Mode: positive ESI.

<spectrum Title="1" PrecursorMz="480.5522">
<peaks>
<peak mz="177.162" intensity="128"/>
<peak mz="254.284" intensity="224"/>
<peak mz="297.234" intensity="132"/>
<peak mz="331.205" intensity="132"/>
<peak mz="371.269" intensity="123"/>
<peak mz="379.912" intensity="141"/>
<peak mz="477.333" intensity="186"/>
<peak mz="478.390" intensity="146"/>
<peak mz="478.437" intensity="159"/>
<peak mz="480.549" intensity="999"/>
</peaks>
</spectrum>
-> Ion formula probably C33H70N+. Eluted at 12.8 min.

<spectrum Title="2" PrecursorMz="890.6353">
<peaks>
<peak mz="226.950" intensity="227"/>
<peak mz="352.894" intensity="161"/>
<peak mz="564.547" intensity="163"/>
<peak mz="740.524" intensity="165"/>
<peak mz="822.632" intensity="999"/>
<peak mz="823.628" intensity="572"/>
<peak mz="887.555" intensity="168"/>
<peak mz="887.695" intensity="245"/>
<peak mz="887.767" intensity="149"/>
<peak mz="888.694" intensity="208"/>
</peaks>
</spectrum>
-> Unassigned. Eluted at 14.1 min.

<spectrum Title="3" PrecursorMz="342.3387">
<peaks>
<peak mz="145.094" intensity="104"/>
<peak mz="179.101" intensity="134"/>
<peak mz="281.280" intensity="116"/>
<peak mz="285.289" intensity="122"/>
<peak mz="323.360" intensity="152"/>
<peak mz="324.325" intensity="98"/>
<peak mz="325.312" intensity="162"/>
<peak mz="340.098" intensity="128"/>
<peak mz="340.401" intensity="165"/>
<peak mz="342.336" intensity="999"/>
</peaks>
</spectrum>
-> Ion formula probably C21H44NO2+. Eluted at 12.5 min.

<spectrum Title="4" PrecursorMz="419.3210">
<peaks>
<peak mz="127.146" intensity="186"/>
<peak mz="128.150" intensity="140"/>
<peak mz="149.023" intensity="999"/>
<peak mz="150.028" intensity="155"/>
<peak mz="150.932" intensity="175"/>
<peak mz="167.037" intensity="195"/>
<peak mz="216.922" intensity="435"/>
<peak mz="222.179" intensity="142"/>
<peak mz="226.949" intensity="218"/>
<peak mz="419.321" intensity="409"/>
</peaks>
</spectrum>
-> Ion formula probably C26H43O4+. This scan alone may not settle the call. Much of the strong signal is not assigned to this ion. Eluted at 13.7 min.

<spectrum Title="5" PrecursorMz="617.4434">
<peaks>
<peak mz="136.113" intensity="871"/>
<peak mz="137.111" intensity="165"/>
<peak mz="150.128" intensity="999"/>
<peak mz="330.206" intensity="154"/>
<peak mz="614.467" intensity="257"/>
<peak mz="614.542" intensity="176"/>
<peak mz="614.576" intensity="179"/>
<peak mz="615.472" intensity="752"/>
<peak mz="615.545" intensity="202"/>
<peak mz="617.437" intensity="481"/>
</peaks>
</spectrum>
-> Small ions: 150.128 C10H16N+, 136.113 C9H14N+. Eluted at 14.4 min.

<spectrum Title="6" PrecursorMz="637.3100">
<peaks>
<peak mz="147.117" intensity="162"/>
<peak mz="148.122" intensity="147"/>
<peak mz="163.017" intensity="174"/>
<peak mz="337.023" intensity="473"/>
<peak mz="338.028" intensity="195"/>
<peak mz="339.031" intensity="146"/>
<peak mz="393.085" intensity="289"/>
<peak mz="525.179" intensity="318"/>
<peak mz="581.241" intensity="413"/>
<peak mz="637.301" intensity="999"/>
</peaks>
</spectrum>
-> Likely formula C33H50O8P2 ([M+H]+, ion C33H51O8P2+). This scan alone may not settle the call. Eluted at 12.3 min.
Candidates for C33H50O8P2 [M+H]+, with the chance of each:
CC(C)(C)c1ccc(OP2(=O)OCC3(CO2)COP(=O)(Oc2ccc(C(C)(C)C)cc2C(C)(C)C)OC3)c(C(C)(C)C)c1 35%
not listed 65%
Fragment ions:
m/z 147.117 C11H15+
m/z 393.085 C15H23O8P2+
m/z 525.179 C25H35O8P2+
m/z 581.241 C29H43O8P2+
m/z 637.301 precursor

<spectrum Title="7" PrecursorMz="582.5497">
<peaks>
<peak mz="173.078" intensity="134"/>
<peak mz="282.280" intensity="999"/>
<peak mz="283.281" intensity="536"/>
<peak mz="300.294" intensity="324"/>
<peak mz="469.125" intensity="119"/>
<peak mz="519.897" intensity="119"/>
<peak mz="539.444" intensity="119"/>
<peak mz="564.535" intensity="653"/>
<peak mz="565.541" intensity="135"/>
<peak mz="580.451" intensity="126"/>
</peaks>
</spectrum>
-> Likely the lipid Cer 36:1;O3 (C36H71NO4, [M+H]+). Eluted at 12.2 min.

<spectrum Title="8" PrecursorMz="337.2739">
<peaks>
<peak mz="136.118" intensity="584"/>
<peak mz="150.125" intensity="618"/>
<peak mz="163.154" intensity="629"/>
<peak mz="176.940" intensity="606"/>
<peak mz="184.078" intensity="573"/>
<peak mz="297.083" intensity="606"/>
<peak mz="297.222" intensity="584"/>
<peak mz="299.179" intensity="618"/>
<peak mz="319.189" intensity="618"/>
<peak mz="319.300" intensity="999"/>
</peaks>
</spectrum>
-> The ion is C19H38NaO3+. Another ion of the same compound would help confirm this. Eluted at 11.8 min.

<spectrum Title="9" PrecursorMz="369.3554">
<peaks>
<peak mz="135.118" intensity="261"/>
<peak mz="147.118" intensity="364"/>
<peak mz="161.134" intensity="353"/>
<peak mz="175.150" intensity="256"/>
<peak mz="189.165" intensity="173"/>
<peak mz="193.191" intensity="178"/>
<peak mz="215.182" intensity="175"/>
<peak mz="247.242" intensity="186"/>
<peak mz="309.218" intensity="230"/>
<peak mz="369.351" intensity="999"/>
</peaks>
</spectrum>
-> Ion formula probably C27H45+. Eluted at 11.7 min.

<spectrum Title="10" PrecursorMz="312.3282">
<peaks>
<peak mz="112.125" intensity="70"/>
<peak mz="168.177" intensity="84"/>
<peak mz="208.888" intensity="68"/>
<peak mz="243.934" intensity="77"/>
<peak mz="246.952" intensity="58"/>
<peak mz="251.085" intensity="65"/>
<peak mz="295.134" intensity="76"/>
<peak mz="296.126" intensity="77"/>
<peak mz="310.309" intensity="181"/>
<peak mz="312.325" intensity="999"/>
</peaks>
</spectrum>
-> Ion formula probably C20H42NO+. This scan alone may not settle the call. Eluted at 12.9 min.

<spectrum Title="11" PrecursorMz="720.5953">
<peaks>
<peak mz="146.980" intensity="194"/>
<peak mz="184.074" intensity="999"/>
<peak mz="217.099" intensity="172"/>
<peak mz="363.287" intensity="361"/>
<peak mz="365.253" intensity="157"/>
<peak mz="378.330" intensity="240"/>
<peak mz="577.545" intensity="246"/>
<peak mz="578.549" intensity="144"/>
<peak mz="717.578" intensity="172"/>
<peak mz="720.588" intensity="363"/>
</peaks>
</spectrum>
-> Likely the lipid PC O-32:0 (C40H82NO7P, [M+H]+). Eluted at 12.9 min.
Fragment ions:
m/z 363.287 C23H39O3+
m/z 578.549 C37H72NO3+
m/z 720.588 precursor

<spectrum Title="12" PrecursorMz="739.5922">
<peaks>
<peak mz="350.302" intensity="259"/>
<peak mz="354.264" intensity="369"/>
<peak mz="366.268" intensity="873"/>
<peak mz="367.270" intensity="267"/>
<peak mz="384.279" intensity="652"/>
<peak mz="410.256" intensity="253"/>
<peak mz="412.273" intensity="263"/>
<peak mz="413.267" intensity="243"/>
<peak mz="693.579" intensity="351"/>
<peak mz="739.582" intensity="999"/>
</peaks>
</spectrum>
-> Mass differences fit CH2O2 to 693.579. Eluted at 12.0 min.

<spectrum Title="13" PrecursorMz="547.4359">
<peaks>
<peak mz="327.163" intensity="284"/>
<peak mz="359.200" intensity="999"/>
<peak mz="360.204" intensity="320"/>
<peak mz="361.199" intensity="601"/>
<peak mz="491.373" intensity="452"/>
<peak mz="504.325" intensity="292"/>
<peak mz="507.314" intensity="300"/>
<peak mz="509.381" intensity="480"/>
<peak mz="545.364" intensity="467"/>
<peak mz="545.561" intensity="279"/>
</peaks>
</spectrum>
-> Mass differences fit C4H8 to 491.373. Eluted at 14.4 min.

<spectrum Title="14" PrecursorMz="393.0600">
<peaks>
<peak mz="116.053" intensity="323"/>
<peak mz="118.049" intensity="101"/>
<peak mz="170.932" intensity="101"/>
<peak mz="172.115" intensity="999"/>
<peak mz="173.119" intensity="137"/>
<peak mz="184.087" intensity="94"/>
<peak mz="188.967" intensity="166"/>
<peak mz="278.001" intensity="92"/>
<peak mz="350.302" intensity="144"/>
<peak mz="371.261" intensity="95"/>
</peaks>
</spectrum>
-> Small ions: 118.049 C4H8NO3+. Eluted at 12.1 min.

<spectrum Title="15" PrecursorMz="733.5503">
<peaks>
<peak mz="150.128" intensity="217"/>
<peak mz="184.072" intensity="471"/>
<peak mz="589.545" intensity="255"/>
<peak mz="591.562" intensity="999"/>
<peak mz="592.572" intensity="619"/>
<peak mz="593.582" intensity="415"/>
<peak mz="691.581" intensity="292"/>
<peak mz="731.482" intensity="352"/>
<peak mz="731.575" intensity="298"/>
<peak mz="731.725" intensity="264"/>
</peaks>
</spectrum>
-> Ion formula probably C39H78N2O8P+. Another ion of the same compound would help confirm this. Eluted at 13.3 min.

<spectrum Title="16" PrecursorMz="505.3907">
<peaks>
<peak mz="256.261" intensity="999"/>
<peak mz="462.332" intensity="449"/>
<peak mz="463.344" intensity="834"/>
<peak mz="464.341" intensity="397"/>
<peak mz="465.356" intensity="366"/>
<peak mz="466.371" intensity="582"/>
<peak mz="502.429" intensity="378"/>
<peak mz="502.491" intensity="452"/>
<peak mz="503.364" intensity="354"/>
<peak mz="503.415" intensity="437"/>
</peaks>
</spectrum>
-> Mass differences fit C3H6 to 463.344. Eluted at 13.8 min.

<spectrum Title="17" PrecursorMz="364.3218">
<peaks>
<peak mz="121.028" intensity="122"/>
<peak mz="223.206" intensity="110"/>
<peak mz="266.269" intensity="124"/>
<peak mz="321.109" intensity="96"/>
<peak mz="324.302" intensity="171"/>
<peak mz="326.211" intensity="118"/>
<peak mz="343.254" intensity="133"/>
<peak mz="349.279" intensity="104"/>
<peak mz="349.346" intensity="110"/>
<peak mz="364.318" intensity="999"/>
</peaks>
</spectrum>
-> Ion formula probably C21H43NNaO2+. Another ion of the same compound would help confirm this. Eluted at 12.5 min.

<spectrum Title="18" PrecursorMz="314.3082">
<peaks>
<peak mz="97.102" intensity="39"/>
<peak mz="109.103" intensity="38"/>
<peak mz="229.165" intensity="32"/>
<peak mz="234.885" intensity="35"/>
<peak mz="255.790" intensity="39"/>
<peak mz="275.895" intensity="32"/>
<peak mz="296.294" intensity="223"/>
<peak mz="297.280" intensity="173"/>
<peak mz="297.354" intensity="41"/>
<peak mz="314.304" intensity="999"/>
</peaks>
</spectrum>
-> Tentatively Heptadecanoyl Ethanolamide, CCCCCCCCCCCCCCCCC(=O)NCCO or a related isomer (C19H39NO2, [M+H]+). Eluted at 11.3 min.
Fragment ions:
m/z 97.102 C7H13+
m/z 109.103 C8H13+
m/z 296.294 C19H38NO+
m/z 297.280 C19H37O2+
m/z 314.304 precursor

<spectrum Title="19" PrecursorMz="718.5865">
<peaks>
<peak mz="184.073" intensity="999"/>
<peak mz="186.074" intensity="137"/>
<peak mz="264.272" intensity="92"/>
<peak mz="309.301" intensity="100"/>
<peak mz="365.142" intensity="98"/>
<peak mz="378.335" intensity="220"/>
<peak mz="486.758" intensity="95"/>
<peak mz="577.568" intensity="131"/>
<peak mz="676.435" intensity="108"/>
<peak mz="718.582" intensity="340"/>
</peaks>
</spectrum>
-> Ion formula probably C39H81N3O6P+. Another ion of the same compound would help confirm this. Eluted at 11.5 min.
Fragment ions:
m/z 577.568 C37H73N2O2+
m/z 718.582 precursor

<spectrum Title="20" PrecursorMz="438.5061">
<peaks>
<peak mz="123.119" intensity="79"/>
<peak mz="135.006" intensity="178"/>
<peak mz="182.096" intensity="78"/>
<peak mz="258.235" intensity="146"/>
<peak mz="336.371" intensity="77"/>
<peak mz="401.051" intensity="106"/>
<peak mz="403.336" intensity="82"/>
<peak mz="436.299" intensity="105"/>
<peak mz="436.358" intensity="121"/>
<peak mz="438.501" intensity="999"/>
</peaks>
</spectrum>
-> Ion formula probably C30H64N+. This scan alone may not settle the call. Eluted at 14.2 min.

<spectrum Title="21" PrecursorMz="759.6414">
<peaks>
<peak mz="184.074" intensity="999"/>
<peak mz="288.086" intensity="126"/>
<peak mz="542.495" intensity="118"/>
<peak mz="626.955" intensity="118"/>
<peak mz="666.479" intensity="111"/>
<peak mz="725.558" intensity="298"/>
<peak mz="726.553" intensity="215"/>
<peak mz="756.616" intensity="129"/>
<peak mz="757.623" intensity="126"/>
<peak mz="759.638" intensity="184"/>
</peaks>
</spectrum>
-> Likely the lipid SM 38:1;O2 (C43H87N2O6P, [M+H]+). Eluted at 12.8 min.

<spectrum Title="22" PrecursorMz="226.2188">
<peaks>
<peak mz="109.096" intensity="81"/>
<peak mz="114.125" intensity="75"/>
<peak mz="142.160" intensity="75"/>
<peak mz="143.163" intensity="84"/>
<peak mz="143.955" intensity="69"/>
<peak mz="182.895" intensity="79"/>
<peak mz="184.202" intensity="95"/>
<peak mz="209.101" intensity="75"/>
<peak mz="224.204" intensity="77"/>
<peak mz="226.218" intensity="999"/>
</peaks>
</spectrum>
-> Ion formula probably C14H28NO+. This scan alone may not settle the call. Eluted at 14.3 min.

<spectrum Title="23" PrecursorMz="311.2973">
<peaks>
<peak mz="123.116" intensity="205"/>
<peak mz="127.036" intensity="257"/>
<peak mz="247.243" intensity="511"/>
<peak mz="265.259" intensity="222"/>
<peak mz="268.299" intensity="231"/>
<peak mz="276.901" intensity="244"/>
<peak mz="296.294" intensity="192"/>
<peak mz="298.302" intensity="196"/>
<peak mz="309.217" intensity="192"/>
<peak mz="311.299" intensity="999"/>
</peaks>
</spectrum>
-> Ion formula probably C20H39O2+. This scan alone may not settle the call. Eluted at 11.9 min.

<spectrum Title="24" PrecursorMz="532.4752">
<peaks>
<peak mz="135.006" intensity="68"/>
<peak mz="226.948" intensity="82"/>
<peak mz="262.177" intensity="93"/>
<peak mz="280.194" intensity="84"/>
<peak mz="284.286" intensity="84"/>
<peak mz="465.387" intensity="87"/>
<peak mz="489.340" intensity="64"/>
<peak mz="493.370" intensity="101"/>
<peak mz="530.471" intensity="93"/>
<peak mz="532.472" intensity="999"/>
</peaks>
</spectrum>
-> Ion formula probably C32H63NNaO3+. Another ion of the same compound would help confirm this. Eluted at 14.4 min.

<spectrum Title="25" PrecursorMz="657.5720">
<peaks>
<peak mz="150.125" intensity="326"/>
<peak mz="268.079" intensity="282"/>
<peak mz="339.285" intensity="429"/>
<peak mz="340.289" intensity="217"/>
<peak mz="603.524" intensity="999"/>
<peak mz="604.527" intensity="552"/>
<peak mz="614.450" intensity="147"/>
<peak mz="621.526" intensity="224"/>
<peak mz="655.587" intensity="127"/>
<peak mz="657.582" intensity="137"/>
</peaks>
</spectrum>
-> Ion formula probably C39H77O7+. This scan alone may not settle the call. Eluted at 13.7 min.
Fragment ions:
m/z 339.285 C21H39O3+
m/z 603.524 C35H71O7+

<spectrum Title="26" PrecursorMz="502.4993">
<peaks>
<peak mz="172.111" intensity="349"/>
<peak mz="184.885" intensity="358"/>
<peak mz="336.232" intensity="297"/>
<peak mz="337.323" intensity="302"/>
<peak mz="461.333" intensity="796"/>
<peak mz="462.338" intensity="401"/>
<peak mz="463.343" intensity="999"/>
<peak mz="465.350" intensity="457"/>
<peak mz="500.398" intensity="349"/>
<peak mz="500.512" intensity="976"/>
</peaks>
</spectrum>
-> Ion formula probably C32H65NNaO+. Another ion of the same compound would help confirm this. Much of the strong signal is not assigned to this ion. Eluted at 13.7 min.

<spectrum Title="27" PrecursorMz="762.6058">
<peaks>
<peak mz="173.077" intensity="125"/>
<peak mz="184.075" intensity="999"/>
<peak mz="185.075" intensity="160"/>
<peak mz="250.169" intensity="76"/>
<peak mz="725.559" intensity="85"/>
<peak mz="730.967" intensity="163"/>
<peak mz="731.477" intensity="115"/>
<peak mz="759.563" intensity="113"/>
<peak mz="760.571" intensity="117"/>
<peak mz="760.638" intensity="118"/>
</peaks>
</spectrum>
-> Ion formula probably C42H85NO8P+. Eluted at 12.8 min.

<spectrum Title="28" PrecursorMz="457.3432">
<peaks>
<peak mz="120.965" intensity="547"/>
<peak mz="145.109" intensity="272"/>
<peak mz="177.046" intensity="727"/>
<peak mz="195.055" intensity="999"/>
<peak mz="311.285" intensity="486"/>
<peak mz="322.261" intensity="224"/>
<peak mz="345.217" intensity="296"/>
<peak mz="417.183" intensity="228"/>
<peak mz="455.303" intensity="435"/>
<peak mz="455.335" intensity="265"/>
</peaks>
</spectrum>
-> Mass differences fit C6H10O4 to 311.285. Eluted at 13.9 min.

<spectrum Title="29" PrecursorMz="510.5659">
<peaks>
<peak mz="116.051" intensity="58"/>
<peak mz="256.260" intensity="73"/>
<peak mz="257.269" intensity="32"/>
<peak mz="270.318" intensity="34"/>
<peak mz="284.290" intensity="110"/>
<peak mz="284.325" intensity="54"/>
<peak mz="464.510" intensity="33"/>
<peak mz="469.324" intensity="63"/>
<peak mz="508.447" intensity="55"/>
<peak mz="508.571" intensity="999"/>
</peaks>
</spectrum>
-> Ion formula probably C34H72NO+. This scan alone may not settle the call. Much of the strong signal is not assigned to this ion. Eluted at 14.2 min.

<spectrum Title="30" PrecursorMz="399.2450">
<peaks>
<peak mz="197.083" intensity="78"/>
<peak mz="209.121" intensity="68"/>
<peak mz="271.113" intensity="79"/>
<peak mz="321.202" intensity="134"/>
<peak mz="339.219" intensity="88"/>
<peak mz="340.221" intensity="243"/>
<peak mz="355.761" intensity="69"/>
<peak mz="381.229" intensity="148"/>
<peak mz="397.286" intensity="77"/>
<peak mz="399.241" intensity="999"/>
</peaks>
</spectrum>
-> Mass differences fit H2O to 381.229, C2H4O2 to 339.219. Eluted at 11.9 min.

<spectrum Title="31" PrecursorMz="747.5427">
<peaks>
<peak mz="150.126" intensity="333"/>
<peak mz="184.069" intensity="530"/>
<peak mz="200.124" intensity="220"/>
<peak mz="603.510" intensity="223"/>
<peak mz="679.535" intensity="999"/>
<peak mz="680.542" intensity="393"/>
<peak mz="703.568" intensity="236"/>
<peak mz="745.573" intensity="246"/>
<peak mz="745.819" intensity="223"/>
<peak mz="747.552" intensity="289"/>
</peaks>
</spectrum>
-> No confident match or formula. Eluted at 13.8 min.

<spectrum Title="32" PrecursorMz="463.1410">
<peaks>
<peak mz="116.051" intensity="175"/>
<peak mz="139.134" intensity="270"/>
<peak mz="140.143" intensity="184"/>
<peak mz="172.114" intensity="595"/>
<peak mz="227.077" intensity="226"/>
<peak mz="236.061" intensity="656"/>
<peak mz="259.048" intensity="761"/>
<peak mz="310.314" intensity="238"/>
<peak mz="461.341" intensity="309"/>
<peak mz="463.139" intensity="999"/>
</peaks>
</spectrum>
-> Small ions: 140.143 C9H18N+. Eluted at 13.1 min.

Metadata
Organism or sample type: Streptococcus parasanguinis
MS platform: maXis
Material: biofilm extract
Data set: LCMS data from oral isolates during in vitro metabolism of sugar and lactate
